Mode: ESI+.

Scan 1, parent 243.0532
51.915,0.03
60.045,0.04
75.038,0.03
84.081,0.10 C5H10N+
86.097,0.06
88.039,0.14 C3H6NO2+
91.890,0.04
104.878,0.03
106.050,0.20
107.054,0.06
114.945,0.04
125.886,0.04
132.108,0.03
134.038,0.04
137.024,1.00
138.027,0.13
153.069,0.04
197.075,0.12
210.094,0.04
221.931,0.04
243.053,0.10 C11H12KN2O2+ precursor
ID: Likely Tryptophan, NC(Cc1c[nH]c2ccccc12)C(=O)O (C11H12N2O2, [M+K]+). Class: Indoles and derivatives. Another ion of the same compound would help confirm this. Confidence 0.78. It comes off at 1.1 min.

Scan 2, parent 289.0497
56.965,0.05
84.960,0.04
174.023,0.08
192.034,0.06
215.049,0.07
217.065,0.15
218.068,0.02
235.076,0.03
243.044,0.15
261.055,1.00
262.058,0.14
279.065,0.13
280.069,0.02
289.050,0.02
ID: Precursor loses CO to 261.055, CH2O2 to 243.044. No confident formula. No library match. It comes off at 1.1 min.

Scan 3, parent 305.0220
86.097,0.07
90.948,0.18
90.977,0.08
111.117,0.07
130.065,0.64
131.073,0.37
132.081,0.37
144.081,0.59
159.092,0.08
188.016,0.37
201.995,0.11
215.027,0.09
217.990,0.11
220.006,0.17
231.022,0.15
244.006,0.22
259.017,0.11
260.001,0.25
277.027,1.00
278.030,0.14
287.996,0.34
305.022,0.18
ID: Probably not a sample metabolite as such: iron adduct ion, FeC12H13N2O4+. Confidence 0.71. It comes off at 1.1 min.

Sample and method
Source: Homo sapiens
Acquired on: Q Exactive
Preparation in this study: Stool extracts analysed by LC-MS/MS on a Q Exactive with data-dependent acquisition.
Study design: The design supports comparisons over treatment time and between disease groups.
Sample: material: feces; clinical group: Crohn's disease; time: week 1
Study: Untargeted Metabolomics Samples UCSD
Accession: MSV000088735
